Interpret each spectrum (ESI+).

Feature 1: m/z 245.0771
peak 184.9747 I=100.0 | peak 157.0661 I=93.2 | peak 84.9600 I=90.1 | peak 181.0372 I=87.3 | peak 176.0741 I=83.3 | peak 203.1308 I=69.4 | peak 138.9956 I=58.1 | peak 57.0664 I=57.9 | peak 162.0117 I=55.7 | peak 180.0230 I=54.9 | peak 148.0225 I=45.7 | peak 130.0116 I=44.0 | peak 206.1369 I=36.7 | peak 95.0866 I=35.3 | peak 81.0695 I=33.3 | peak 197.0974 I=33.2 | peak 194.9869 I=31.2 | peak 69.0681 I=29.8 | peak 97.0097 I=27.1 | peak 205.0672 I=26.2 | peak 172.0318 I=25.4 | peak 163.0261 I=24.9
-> Best ion formula, uncertain: C12H14NaO4+. This scan alone may not settle the call. Much of the strong signal is not assigned to this ion. Retention 458 s.

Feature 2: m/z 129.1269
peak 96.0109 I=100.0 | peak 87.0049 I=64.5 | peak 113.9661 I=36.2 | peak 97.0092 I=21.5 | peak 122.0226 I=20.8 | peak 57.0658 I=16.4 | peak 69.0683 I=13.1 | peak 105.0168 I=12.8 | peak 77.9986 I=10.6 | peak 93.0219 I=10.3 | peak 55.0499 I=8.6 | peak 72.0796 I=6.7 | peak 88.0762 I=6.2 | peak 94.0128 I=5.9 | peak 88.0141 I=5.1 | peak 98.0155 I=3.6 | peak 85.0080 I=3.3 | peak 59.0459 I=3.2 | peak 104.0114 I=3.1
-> Best ion formula, uncertain: C8H17O+. This ion alone may not settle the call. Much of the strong signal is not assigned to this ion. Retention 470 s.

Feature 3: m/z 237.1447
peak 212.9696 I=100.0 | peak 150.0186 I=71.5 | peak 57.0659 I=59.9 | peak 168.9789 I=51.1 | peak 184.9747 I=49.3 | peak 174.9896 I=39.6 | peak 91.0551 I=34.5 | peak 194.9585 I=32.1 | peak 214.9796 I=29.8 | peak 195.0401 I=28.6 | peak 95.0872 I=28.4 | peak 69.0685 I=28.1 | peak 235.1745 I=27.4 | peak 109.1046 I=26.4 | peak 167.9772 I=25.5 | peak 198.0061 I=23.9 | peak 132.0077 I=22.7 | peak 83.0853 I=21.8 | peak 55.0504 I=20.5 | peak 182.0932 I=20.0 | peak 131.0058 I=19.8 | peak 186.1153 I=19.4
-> Fragments with one fitting formula: 91.0551 C7H7+, 83.0853 C6H11+. Formula: undetermined. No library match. Retention 483 s.

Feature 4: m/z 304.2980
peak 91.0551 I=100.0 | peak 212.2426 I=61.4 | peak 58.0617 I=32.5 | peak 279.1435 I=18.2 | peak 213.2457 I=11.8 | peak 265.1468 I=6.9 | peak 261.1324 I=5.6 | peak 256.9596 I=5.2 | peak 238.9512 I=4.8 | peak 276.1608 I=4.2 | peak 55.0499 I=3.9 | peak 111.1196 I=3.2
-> The ion is C21H38N+. This scan alone may not settle the call. Retention 492 s.

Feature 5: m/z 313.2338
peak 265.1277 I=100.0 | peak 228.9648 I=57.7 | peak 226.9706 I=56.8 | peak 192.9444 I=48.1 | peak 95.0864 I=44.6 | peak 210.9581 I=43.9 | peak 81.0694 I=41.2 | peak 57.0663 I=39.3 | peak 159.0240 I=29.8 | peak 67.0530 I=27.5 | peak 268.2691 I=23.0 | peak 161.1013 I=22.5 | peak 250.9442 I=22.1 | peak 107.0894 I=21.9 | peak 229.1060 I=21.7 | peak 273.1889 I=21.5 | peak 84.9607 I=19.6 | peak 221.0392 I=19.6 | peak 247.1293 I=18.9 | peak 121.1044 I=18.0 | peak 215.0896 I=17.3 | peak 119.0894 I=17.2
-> Fragments with one fitting formula: 95.0864 C7H11+. Formula: undetermined. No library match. Retention 500 s.

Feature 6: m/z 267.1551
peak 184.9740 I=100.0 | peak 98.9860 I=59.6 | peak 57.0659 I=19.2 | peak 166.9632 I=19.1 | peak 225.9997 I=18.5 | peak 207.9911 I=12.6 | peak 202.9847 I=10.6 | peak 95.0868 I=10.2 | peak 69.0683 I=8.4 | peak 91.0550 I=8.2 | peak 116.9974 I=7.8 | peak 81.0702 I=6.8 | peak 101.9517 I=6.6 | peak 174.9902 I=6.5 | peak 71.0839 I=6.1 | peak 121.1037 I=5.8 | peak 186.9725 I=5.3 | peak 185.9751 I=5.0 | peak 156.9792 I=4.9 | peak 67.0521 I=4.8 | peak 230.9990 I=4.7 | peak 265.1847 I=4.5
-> The ion is C13H24NaO4+. This ion alone may not settle the call. Much of the strong signal is not assigned to this ion. Retention 521 s.

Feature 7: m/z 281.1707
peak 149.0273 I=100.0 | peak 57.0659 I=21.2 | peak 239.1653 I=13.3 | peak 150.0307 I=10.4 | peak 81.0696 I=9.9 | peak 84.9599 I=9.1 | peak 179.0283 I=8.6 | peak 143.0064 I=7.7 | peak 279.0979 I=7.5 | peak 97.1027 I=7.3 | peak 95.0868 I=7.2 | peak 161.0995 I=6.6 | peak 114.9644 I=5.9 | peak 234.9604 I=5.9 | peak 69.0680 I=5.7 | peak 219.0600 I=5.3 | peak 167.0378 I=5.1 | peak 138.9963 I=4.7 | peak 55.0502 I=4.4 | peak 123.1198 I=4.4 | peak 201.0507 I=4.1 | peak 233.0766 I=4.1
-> Best ion formula, uncertain: C14H26NaO4+. This ion alone may not settle the call. Much of the strong signal is not assigned to this ion. Retention 538 s.

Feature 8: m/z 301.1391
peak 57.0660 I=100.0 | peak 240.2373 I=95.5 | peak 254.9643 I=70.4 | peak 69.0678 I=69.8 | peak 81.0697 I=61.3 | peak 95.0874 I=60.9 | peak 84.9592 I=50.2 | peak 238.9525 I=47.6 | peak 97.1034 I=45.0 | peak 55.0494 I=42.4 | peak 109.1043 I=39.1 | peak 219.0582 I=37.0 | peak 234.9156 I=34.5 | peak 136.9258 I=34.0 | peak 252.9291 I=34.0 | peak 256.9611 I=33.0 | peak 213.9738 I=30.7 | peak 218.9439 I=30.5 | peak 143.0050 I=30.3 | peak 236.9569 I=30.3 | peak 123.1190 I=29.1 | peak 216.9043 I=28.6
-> Best ion formula, uncertain: C16H22NaO4+. This scan alone may not settle the call. Much of the strong signal is not assigned to this ion. Retention 542 s.

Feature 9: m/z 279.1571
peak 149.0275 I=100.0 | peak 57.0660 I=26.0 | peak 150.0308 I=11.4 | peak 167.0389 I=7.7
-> The ion is C16H23O4+. This scan alone may not settle the call. Much of the strong signal is not assigned to this ion. Retention 543 s.

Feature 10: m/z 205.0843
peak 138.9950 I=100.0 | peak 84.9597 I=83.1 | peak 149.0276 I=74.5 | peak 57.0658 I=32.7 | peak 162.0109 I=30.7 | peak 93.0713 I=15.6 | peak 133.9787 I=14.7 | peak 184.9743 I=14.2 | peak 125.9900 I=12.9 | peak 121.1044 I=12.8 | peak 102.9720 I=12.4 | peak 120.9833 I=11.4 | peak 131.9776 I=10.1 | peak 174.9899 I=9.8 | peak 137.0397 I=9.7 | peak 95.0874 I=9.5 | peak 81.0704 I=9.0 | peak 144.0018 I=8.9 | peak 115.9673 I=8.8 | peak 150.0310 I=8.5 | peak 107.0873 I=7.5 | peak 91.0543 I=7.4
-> Best ion formula, uncertain: C12H13O3+. Much of the strong signal is not assigned to this ion. Retention 551 s.

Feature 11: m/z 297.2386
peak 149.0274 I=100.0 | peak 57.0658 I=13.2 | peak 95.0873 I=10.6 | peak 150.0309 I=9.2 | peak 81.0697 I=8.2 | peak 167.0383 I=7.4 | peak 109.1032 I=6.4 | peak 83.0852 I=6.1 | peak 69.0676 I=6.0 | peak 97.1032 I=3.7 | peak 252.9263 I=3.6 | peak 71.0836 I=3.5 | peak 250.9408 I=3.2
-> Fragments with one fitting formula: 83.0852 C6H11+, 81.0697 C6H9+. Formula: undetermined. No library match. Retention 553 s.

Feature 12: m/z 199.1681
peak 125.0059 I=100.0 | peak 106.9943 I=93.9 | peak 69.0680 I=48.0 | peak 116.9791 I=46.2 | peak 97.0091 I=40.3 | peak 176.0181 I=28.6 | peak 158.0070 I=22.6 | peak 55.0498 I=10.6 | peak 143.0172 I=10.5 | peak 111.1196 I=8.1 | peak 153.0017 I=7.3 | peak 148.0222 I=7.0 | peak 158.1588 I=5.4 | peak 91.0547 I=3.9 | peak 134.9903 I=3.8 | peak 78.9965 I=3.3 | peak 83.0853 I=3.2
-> Likely formula C12H22O2 ([M+H]+, ion C12H23O2+). Much of the strong signal is not assigned to this ion. Retention 556 s.

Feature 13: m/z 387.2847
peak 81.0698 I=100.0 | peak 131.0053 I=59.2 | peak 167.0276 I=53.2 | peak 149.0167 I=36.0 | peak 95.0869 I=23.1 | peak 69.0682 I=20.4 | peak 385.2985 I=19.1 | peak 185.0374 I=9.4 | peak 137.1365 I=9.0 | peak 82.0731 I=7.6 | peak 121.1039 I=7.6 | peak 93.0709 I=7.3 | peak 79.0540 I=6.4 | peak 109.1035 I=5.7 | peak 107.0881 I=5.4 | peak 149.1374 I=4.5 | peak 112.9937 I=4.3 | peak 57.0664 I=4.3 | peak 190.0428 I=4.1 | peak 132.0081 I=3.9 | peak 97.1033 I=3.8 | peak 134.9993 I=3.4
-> Fragments with one fitting formula: 95.0869 C7H11+, 93.0709 C7H9+, 81.0698 C6H9+, 79.0540 C6H7+. Formula: undetermined. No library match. Retention 576 s.

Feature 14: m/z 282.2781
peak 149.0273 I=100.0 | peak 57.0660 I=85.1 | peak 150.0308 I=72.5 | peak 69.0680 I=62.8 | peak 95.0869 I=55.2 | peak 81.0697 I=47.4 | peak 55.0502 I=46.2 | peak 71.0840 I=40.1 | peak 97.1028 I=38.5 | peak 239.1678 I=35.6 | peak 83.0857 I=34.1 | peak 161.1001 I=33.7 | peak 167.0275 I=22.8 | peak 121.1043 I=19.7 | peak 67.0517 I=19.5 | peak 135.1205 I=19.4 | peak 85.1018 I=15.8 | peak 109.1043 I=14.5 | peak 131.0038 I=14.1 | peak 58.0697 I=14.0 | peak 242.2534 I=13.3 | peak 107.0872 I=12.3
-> Best ion formula, uncertain: C18H36NO+. This scan alone may not settle the call. Much of the strong signal is not assigned to this ion. Retention 587 s.

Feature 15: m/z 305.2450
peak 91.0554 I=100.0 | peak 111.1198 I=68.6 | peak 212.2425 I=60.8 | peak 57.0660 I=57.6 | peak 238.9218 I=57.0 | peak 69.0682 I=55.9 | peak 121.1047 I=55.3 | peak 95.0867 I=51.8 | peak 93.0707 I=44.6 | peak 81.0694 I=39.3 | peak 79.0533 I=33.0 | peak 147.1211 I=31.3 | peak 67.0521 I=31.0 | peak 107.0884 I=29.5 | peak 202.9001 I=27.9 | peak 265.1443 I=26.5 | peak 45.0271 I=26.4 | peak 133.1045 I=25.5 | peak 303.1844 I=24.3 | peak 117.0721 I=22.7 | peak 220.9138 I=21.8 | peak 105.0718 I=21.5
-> Likely formula C20H32O2 ([M+H]+, ion C20H33O2+). Much of the strong signal is not assigned to this ion. Retention 589 s.

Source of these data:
Organism or sample type: Taonia atomaria
MS platform: LCMS-qTOF
Study design: Surface metabolites of the brown alga Taonia atomaria were extracted by a brief methanol dip as part of the EMBRC-France EMPREINTES project.
Preparation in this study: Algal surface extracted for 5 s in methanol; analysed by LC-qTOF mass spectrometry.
Extract: methanol, 5 s surface dip
Material: algal surface extract
Study: Taonia atomaria EMPREINTES project
